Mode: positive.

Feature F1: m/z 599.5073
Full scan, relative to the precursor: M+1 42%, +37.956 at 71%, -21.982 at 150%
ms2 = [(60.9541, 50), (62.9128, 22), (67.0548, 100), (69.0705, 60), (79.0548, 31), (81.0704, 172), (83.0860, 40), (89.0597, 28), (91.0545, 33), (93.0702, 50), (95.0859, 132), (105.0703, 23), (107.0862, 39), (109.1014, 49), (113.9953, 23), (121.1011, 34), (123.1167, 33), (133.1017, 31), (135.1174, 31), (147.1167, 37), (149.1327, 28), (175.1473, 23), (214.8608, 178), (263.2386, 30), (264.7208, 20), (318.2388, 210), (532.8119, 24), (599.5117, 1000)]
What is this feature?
By mass alone: 149.1327 C11H17+, 135.1174 C10H15+, 133.1017 C10H13+, 123.1167 C9H15+, 121.1011 C9H13+, 109.1014 C8H13+, 107.0862 C8H11+, 105.0703 C8H9+, 95.0859 C7H11+, 93.0702 C7H9+, 91.0545 C7H7+, 89.0597 C4H9O2+, 83.0860 C6H11+, 81.0704 C6H9+, 79.0548 C6H7+, 69.0705 C5H9+, 67.0548 C5H7+. Possible markers: 91.0545 (benzyl or tropylium). Eluted at 6.3 min.

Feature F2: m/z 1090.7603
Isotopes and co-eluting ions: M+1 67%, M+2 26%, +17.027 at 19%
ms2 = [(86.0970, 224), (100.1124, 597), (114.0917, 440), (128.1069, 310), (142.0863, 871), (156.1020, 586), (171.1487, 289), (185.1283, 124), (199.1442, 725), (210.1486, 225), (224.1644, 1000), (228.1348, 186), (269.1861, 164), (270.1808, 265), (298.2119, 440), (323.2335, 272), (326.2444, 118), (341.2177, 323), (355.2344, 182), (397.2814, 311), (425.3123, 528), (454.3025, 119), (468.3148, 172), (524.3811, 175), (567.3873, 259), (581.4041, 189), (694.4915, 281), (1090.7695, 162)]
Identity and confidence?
Ion C55H100N11O11+, likely [M+H]+ of C55H99N11O11; structure open. (p = 0.78). Eluted at 6.2 min.
Peak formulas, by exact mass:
  m/z 86.0970 C5H12N+
  m/z 100.1124 C6H14N+
  m/z 114.0917 C6H12NO+
  m/z 128.1069 C7H14NO+
  m/z 142.0863 C7H12NO2+
  m/z 156.1020 C8H14NO2+
  m/z 185.1283 C9H17N2O2+
  m/z 199.1442 C10H19N2O2+
  m/z 210.1486 C10H18N4O+•
  m/z 224.1644 C13H22NO2+
  m/z 228.1348 C10H18N3O3+
  m/z 269.1861 C14H25N2O3+
  m/z 270.1808 C11H22N6O2+•
  m/z 298.2119 C11H24N9O+
  m/z 323.2335 C18H31N2O3+
  m/z 326.2444 C17H32N3O3+
  m/z 1090.7695 precursor
Structure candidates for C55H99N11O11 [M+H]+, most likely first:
  CCC1NC(=O)CN(C)C(=O)C(C(C)C)N(C)C(=O)C(CC(C)C)N(C)C(=O)C(CC(C)C)N(C)C(=O)C(C)NC(=O)C(C)NC(=O)C(CC(C)C)N(C)C(=O)C(C(C)C)NC(=O)C(CC(C)C)N(C)C(=O)CN(C)C1=O, p=0.17
  not listed, p=0.83

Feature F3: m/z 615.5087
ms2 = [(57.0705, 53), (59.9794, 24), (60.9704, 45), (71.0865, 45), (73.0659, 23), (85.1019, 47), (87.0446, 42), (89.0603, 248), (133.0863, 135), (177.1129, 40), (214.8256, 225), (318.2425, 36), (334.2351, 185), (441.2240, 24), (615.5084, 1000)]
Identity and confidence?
By mass alone: 133.0863 C6H13O3+, 89.0603 C4H9O2+, 87.0446 C4H7O2+, 85.1019 C6H13+, 71.0865 C5H11+, 57.0705 C4H9+. Possible markers: 133.0863 (polyethylene glycol unit), 89.0603 (polyethylene glycol unit). The spectrum may be mixed. Eluted at 6.4 min.

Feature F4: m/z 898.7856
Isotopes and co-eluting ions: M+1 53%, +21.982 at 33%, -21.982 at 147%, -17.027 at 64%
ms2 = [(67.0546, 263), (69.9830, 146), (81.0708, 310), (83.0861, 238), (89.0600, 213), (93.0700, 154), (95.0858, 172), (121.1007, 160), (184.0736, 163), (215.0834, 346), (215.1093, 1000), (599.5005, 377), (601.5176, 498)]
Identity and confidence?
The ion is C57H104NO6+. Eluted at 6.7 min.

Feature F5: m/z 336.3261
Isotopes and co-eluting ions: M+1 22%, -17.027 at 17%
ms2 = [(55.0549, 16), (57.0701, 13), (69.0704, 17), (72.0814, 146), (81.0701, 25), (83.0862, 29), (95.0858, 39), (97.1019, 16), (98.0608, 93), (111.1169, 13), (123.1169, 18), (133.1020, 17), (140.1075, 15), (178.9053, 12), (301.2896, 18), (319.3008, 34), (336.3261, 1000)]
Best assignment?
Ion C22H42NO+, likely [M+H]+ of C22H41NO; structure open. Likely class: Pyrrolidines. (p = 0.89). Eluted at 6.3 min.
Peak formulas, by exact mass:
  m/z 55.0549 C4H7+
  m/z 57.0701 C4H9+
  m/z 69.0704 C5H9+
  m/z 72.0814 C4H10N+
  m/z 81.0701 C6H9+
  m/z 83.0862 C6H11+
  m/z 95.0858 C7H11+
  m/z 97.1019 C7H13+
  m/z 98.0608 C5H8NO+
  m/z 111.1169 C8H15+
  m/z 123.1169 C9H15+
  m/z 133.1020 C10H13+
  m/z 140.1075 C8H14NO+ (loss of C14H28)
  m/z 301.2896 C22H37+ (loss of H2O + NH3)
  m/z 319.3008 C22H39O+ (loss of NH3)
  m/z 336.3261 precursor

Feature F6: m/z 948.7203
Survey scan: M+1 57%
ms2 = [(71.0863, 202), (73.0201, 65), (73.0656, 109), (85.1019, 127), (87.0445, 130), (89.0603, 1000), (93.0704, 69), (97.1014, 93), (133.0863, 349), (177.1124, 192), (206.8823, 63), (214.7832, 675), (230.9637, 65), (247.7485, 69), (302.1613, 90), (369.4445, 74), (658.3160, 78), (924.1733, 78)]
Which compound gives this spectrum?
Ion C48H102NO16+, likely [M+NH4]+ of C48H98O16; structure open. (p = 0.75). Eluted at 6.7 min.
Peak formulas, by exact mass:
  m/z 71.0863 C5H11+
  m/z 73.0656 C4H9O+
  m/z 85.1019 C6H13+
  m/z 87.0445 C4H7O2+
  m/z 89.0603 C4H9O2+
  m/z 93.0704 C7H9+
  m/z 97.1014 C7H13+
  m/z 133.0863 C6H13O3+
  m/z 177.1124 C8H17O4+
  m/z 230.9637 C3H3O12+
  m/z 302.1613 C14H24NO6+
Structure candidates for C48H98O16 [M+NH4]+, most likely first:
  CCCCCCCCCCCCCCCCCCOCCOCCOCCOCCOCCOCCOCCOCCOCCOCCOCCOCCOCCOCCOCCO, p=0.46
  not listed, p=0.54

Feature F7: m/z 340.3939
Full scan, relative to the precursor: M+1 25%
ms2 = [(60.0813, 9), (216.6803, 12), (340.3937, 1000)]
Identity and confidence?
Tentative composition C23H50N+. This scan alone may not settle the call. Eluted at 6.3 min.

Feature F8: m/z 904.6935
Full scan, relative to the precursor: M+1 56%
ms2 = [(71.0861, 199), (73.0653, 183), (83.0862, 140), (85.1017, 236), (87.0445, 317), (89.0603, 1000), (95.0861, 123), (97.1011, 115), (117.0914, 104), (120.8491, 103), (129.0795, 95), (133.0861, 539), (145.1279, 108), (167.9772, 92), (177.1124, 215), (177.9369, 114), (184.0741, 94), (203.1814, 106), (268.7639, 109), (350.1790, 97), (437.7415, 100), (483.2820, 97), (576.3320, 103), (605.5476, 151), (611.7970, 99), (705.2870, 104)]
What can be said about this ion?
Ion C46H98NO15+, likely [M+NH4]+ of C46H94O15; structure open. Likely class: Organooxygen compounds. (p = 0.89). Eluted at 6.3 min.
Peak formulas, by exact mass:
  m/z 71.0861 C5H11+
  m/z 73.0653 C4H9O+
  m/z 83.0862 C6H11+
  m/z 85.1017 C6H13+
  m/z 87.0445 C4H7O2+
  m/z 89.0603 C4H9O2+
  m/z 95.0861 C7H11+
  m/z 97.1011 C7H13+
  m/z 117.0914 C6H13O2+
  m/z 133.0861 C6H13O3+
  m/z 167.9772 C2H2NO8+
  m/z 177.1124 C8H17O4+
  m/z 483.2820 C22H43O11+
Structure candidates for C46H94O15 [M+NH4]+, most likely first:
  CCCCCCCCCCCCCCCCCCOCCOCCOCCOCCOCCOCCOCCOCCOCCOCCOCCOCCOCCOCCO, p=0.49
  not listed, p=0.51

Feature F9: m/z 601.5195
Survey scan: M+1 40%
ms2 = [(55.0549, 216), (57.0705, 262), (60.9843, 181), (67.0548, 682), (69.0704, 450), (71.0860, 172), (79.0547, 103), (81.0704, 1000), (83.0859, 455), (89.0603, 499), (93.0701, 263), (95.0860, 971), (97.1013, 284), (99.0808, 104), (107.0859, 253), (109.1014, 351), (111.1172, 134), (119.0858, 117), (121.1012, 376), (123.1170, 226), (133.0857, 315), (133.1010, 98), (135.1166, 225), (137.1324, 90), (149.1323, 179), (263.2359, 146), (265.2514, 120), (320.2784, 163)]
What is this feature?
Tentative composition C39H69O4+. Eluted at 6.4 min.
Peak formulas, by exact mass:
  m/z 55.0549 C4H7+
  m/z 57.0705 C4H9+
  m/z 67.0548 C5H7+
  m/z 69.0704 C5H9+
  m/z 71.0860 C5H11+
  m/z 79.0547 C6H7+
  m/z 81.0704 C6H9+
  m/z 83.0859 C6H11+
  m/z 93.0701 C7H9+
  m/z 95.0860 C7H11+
  m/z 97.1013 C7H13+
  m/z 99.0808 C6H11O+
  m/z 107.0859 C8H11+
  m/z 109.1014 C8H13+
  m/z 111.1172 C8H15+
  m/z 119.0858 C9H11+
  m/z 121.1012 C9H13+
  m/z 123.1170 C9H15+
  m/z 133.1010 C10H13+
  m/z 135.1166 C10H15+
  m/z 137.1324 C10H17+
  m/z 149.1323 C11H17+

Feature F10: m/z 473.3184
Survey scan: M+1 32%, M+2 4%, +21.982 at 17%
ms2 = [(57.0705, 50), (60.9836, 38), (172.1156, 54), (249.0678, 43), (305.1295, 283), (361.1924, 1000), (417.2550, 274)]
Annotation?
Tentative composition C29H46O3P+. Eluted at 6.6 min.

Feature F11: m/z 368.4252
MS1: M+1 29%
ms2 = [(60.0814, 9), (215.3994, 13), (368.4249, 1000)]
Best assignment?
Tentative composition C25H54N+. This scan alone may not settle the call. Eluted at 6.6 min.

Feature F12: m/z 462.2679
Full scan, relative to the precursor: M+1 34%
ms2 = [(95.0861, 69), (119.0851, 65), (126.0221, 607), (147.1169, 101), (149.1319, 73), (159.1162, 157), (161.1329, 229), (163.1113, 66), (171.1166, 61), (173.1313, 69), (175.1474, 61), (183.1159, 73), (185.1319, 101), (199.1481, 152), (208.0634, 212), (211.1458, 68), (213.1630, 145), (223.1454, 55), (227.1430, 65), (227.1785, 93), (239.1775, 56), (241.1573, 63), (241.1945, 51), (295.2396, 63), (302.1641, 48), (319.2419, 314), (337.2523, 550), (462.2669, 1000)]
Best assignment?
Tentative composition C26H40NO4S+. Eluted at 6.6 min.

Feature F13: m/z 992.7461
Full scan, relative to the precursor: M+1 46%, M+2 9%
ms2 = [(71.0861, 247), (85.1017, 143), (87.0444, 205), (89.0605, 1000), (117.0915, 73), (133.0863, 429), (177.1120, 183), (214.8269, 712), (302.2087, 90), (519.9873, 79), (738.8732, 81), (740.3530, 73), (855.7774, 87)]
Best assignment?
[M+NH4]+ of C50H102O17; a weak lead is CCCCCCCCCCCCCCCCCCOCCOCCOCCOCCOCCOCCOCCOCCOCCOCCOCCOCCOCCOCCOCCOCCO or something close to it. (p = 0.51). Eluted at 6.4 min.
Peak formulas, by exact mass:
  m/z 71.0861 C5H11+
  m/z 85.1017 C6H13+
  m/z 87.0444 C4H7O2+
  m/z 89.0605 C4H9O2+
  m/z 117.0915 C6H13O2+
  m/z 133.0863 C6H13O3+
  m/z 177.1120 C8H17O4+
Structure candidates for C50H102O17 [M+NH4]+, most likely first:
  CCCCCCCCCCCCCCCCCCOCCOCCOCCOCCOCCOCCOCCOCCOCCOCCOCCOCCOCCOCCOCCOCCO, p=0.40
  CC(C)CCCCCCCCCCCCCCCOCCOCCOCCOCCOCCOCCOCCOCCOCCOCCOCCOCCOCCOCCOCCOCCO, p=0.07
  not listed, p=0.53

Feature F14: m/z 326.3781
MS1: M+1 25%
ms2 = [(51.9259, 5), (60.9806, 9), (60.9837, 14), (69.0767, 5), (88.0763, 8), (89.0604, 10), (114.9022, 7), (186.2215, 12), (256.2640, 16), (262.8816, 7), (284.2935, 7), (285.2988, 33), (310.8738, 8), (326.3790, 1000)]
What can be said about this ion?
Tentative composition C22H48N+. This scan alone may not settle the call. Eluted at 6.4 min.

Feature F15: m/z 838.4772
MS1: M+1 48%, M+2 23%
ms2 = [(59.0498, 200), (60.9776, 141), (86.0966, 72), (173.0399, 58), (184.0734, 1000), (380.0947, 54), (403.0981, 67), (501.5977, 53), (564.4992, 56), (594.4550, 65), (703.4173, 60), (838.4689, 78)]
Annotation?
By mass alone: 86.0966 C5H12N+, 59.0498 C3H7O+. Eluted at 6.6 min.

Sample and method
Species: Mus musculus
Mass spectrometer: Thermo Q Exactive HF-X Orbitrap
Run details: extract: water/methanol/MTBE liquid-liquid partition; genotype: p53 K316P mutant; method: reversed phase C18 lipidomics, positive/negative switching; strain: C57BL/6J; material: liver; experimental factor(s): p53 K316P m/m
Data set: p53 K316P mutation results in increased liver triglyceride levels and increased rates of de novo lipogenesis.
